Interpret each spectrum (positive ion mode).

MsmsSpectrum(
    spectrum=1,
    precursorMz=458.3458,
    data=[(89.0584, 231), (121.0644, 662, "C8H9O+"), (133.0814, 352), (147.0812, 406), (165.0917, 438), (166.0952, 227), (209.1129, 245), (247.2037, 999, "C17H27O+"), (291.2294, 272), (315.1767, 474, "C16H27O6+")]
)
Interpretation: [M+NH4]+ of C25H44O6; a weak lead is CCCCCCCCCc1ccc(OCCOCCOCCOCCOCCO)cc1 or something close to it. Likely class: Benzene and substituted derivatives. This scan alone may not settle the call. Estimated probability 0.50. Observed at 462 s.
Possible structures for C25H44O6 [M+NH4]+ (probability): CCCCCCC(C)(C)c1ccc(OCCOCCOCCOCCOCCO)cc1: 0.26 | CCCCCCCCCc1ccc(OCCOCCOCCOCCOCCO)cc1: 0.13 | something else: 0.61

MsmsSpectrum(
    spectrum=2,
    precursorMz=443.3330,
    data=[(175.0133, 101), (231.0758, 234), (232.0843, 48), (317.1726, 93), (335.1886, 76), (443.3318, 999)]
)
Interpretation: Ion formula probably C23H48NaO6+. Another ion of the same compound would help confirm this. Observed at 492 s.

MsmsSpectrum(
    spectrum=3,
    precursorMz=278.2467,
    data=[(72.0819, 32), (81.0356, 48), (98.0604, 114, "C5H8NO+"), (119.0859, 28, "C9H11+"), (124.0752, 54, "C7H10NO+"), (138.0919, 39, "C8H12NO+"), (152.1040, 84), (165.1112, 27), (250.2603, 26), (278.2462, 999, "C18H32NO+ precursor")]
)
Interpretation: Ion formula probably C18H32NO+. Estimated probability 0.87. Observed at 495 s.

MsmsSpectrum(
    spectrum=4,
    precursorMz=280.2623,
    data=[(81.0695, 54, "C6H9+"), (95.0485, 59, "C6H7O+"), (95.0855, 66, "C7H11+"), (98.0582, 49), (123.1114, 55), (126.0899, 65, "C7H12NO+"), (154.1207, 57, "C9H16NO+"), (207.1753, 57), (224.2002, 197, "C14H26NO+ (loss of C4H8)"), (280.2622, 999, "C18H34NO+ precursor")]
)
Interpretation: A weak lead: FA 14:2 amide of isobutylamine, C18H33NO, [M+H]+. Estimated probability 0.70. Observed at 498 s.

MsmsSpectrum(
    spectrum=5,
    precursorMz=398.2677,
    data=[(86.0961, 113, "C5H12N+"), (98.0955, 118, "C6H12N+"), (112.0738, 87), (131.0499, 87), (135.0435, 999, "C8H7O2+"), (136.0482, 140), (161.0580, 123, "C10H9O2+"), (276.2332, 262, "C18H30NO+"), (313.1748, 160), (398.2668, 957, "C25H36NO3+ precursor")]
)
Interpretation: [M+H]+ of C25H35NO3; a weak lead is O=C(C=CCCCCCCCCC=Cc1ccc2c(c1)OCO2)N1CCCCC1 or something close to it. Estimated probability 0.56. Observed at 510 s.
Possible structures for C25H35NO3 [M+H]+ (probability): O=C(C=CCCCCCCCCC=Cc1ccc2c(c1)OCO2)N1CCCCC1: 0.56 | something else: 0.44

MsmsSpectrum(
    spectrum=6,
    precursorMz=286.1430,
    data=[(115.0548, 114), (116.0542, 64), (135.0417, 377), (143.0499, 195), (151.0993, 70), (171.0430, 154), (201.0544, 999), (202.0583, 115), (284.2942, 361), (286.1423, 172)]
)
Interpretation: By mass alone: 115.0548 C9H7+. No confident formula. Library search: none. Observed at 526 s.

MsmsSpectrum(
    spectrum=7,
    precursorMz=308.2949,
    data=[(98.0584, 66, "C5H8NO+"), (109.1036, 58), (168.1376, 50, "C10H18NO+"), (252.2302, 134, "C16H30NO+ (loss of C4H8)"), (306.2735, 65), (308.2943, 999, "C20H38NO+ precursor")]
)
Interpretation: A weak lead: FA 16:2 amide of isobutylamine, C20H37NO, [M+H]+. Estimated probability 0.61. Observed at 538 s.

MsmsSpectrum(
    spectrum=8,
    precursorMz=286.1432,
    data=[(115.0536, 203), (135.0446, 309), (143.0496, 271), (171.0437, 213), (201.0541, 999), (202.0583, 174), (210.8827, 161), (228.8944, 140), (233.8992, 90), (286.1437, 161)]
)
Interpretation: Candidate ion formulas, none certain: C17H20NO3+, score 0.66. If right, neutral C17H19NO3, [M+H]+. If C17H20NO3+: main product ions: 201.0541 C12H9O3+, 171.0437 C11H7O2+, 143.0496 C10H7O+, 135.0446 C8H7O2+, 115.0536 C9H7+. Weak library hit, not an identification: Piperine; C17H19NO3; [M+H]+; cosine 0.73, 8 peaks. Observed at 628 s.

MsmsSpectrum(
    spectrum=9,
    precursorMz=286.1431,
    data=[(115.0540, 149, "C9H7+"), (115.9644, 130), (116.9728, 141), (135.0438, 400, "C8H7O2+"), (143.0497, 179, "C10H7O+"), (171.0430, 160, "C11H7O2+"), (201.0540, 999, "C12H9O3+ (loss of C5H11N)"), (210.8836, 173), (228.8941, 146), (233.8997, 128)]
)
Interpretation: Ion formula C17H20NO3+; adduct and structure open. This scan alone may not settle the call. Estimated probability 0.98. Observed at 660 s.

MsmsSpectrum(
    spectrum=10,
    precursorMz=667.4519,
    data=[(313.1996, 51, "C17H29O5+"), (365.1090, 48), (409.2675, 72, "C20H42O6P+"), (447.2880, 47, "C23H44O6P+"), (651.7717, 64), (664.2473, 51), (667.4514, 999, "C34H68O10P+ precursor")]
)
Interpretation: Ion formula probably C34H68O10P+. Observed at 698 s.

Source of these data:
Source given for the study: food fermentation metagenome
MS platform: maXis
Preparation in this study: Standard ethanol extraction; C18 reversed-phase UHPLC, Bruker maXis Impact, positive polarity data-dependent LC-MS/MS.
Study design: Untargeted LC-MS/MS metabolomics of a plate of fermented food samples (pickles, yogurt, tempeh, miso, bread, chocolate, salami and others) from the Global FoodOmics project. Samples are ethanol extracts with no designed treatment comparison; foods differ by type.
Method: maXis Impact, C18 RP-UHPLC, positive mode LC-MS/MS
Dose: 10 uL injection
Extract: ethanol
Title: GFOP - Food - Plate4 fermented
MassIVE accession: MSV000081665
